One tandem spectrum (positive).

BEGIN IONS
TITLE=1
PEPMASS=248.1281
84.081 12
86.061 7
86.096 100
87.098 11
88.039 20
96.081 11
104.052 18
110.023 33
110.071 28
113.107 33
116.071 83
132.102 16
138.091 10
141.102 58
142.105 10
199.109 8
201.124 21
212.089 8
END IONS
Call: Low-mass fragments fit 141.102 C7H13N2O+, 138.091 C8H12NO+, 116.071 C5H10NO2+, 113.107 C6H13N2+, 110.071 C5H8N3+, 96.081 C6H10N+, 88.039 C3H6NO2+, 84.081 C5H10N+. Retention time: 85 s.

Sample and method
Species: Bacteroides dorei
Instrument: maXis
Medium: fecal culture medium with bile salts
Time: 72 h anaerobic incubation
Method: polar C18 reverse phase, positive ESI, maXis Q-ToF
Material: bacterial culture
Strain: Bacteroides dorei CL03T12C01
Extract: methanol
Dataset: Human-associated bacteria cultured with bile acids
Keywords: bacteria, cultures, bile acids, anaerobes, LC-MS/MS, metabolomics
